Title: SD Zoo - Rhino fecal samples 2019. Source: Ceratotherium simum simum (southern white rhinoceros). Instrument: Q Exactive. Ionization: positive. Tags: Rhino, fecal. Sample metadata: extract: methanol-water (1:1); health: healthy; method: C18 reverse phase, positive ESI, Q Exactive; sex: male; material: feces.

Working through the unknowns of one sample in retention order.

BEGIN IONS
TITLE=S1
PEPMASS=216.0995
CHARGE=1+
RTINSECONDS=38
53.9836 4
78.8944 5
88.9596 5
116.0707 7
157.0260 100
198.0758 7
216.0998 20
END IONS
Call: Likely formula C11H15NO2 ([M+Na]+, ion C11H15NNaO2+). A better scan would help confirm this.
Fragment ions: m/z 216.0998 precursor | m/z 157.0260 C8H6NaO2+ loss of C3H9N | m/z 116.0707 C5H10NO2+

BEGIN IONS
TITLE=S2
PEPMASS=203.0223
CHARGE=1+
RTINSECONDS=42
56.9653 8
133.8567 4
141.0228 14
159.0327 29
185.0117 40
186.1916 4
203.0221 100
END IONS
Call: Reads as calcium adduct ion (CaC6H11O5+).

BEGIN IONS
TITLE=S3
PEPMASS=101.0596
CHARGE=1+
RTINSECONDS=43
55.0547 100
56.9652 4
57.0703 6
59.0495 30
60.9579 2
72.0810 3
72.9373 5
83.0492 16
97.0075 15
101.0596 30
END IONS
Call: Tentatively 5-valerolactone, O=C1CCCCO1 (C5H8O2, [M+H]+). Class: Lactones.
Possible structures for C5H8O2 [M+H]+ (probability): 64% 5-valerolactone, O=C1CCCCO1 | 5% Gamma-Valerolactone, CC1CCC(=O)O1 | 31% something else
Fragment ions: m/z 101.0596 precursor | m/z 83.0492 C5H7O+ loss of H2O | m/z 59.0495 C3H7O+ loss of C2H2O | m/z 57.0703 C4H9+ loss of CO2 | m/z 55.0547 C4H7+ loss of CH2O2

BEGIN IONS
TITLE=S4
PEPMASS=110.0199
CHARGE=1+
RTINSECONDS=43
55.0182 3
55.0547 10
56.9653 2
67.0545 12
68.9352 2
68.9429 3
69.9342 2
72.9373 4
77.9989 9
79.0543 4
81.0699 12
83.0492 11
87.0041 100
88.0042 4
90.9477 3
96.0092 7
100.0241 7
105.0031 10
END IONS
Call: Reads as magnesium adduct ion (MgC2H4N3O+). A better scan would help confirm this.

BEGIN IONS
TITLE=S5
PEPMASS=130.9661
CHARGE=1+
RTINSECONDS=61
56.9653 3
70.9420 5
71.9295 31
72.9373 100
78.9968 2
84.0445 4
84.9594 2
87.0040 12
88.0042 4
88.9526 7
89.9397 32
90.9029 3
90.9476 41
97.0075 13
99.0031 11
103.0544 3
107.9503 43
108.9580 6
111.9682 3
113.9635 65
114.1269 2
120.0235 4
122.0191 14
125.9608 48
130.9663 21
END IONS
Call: Likely inorganic or metal-containing ion.

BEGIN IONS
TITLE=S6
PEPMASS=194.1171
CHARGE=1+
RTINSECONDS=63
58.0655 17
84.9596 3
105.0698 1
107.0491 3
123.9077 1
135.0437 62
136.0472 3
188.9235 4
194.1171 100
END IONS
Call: Tentatively (4-carboxyphenyl)methyl-trimethylazanium, C[N+](C)(C)Cc1ccc(C(=O)O)cc1 (C11H16NO2, [M]+).
Possible structures for C11H16NO2 [M]+ (probability): 57% (4-carboxyphenyl)methyl-trimethylazanium, C[N+](C)(C)Cc1ccc(C(=O)O)cc1 | 6% (3-carboxyphenyl)methyl-trimethylazanium, C[N+](C)(C)Cc1cccc(C(=O)O)c1 | 37% something else
Fragment ions: m/z 194.1171 precursor | m/z 135.0437 C8H7O2+ loss of C3H9N | m/z 107.0491 C7H7O+ loss of C4H9NO | m/z 58.0655 C3H8N+

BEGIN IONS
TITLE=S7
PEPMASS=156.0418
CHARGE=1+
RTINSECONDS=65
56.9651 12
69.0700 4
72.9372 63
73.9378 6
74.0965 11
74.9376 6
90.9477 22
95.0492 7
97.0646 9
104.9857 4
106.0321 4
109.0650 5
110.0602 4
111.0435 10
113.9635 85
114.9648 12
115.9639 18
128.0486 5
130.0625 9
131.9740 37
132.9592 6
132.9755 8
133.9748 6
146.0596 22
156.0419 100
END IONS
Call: Ion formula C8H7NNaO+; adduct and structure open. Another ion of the same compound would help confirm this. Much of the strong signal is not assigned to this ion.

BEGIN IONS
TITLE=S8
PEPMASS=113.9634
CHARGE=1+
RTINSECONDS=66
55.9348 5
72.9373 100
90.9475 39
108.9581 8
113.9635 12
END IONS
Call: Reads as iron adduct ion (FeC2H4NO+).

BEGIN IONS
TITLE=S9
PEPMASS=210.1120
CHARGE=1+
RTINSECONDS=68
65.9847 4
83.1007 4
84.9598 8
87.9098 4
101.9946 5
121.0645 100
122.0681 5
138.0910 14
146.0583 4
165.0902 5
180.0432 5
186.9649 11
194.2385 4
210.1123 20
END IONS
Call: Likely formula C11H15NO3 ([M+H]+, ion C11H16NO3+). A better scan would help confirm this.
Fragment ions: m/z 210.1123 precursor | m/z 165.0902 C10H13O2+ loss of CH3NO | m/z 138.0910 C8H12NO+ loss of C3H4O2 | m/z 121.0645 C8H9O+ loss of C3H7NO2

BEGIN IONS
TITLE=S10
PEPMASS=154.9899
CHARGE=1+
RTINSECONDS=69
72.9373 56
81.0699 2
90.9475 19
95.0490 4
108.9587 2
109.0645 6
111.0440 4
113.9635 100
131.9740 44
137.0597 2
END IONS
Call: Likely inorganic or metal-containing ion.

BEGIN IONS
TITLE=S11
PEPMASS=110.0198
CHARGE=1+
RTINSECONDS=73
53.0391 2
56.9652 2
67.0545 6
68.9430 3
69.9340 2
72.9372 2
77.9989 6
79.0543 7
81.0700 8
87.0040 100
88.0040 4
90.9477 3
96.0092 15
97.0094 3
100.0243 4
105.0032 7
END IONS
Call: Reads as magnesium adduct ion (MgC2H4N3O+). A better scan would help confirm this.

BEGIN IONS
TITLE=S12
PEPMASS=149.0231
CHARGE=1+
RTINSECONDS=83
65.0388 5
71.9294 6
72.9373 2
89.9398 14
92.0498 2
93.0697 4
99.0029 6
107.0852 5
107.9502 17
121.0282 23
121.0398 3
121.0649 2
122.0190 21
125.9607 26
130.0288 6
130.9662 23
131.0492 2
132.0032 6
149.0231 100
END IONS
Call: Likely inorganic or metal-containing ion.

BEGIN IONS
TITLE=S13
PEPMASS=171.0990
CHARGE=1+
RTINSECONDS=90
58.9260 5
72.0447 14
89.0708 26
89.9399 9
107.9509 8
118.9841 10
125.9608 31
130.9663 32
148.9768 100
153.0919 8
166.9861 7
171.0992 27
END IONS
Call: Unknown.

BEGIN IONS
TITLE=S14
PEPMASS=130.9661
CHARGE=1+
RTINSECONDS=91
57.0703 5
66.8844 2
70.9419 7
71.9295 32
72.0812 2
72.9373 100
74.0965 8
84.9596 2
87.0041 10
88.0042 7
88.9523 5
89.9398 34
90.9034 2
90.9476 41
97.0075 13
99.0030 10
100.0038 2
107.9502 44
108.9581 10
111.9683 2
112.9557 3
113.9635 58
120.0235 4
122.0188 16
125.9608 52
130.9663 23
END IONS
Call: Likely inorganic or metal-containing ion.

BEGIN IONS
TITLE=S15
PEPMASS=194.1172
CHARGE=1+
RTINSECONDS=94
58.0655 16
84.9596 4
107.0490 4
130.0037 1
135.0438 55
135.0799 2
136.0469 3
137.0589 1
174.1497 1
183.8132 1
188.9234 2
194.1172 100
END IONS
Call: Tentatively (4-carboxyphenyl)methyl-trimethylazanium, C[N+](C)(C)Cc1ccc(C(=O)O)cc1 (C11H16NO2, [M]+).
Possible structures for C11H16NO2 [M]+ (probability): 57% (4-carboxyphenyl)methyl-trimethylazanium, C[N+](C)(C)Cc1ccc(C(=O)O)cc1 | 6% (3-carboxyphenyl)methyl-trimethylazanium, C[N+](C)(C)Cc1cccc(C(=O)O)c1 | 37% something else
Fragment ions: m/z 194.1172 precursor | m/z 135.0438 C8H7O2+ loss of C3H9N | m/z 107.0490 C7H7O+ loss of C4H9NO | m/z 58.0655 C3H8N+

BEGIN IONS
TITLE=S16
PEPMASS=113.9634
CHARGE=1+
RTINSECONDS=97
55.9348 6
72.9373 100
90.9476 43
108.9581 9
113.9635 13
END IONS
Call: Likely inorganic or metal-containing ion.
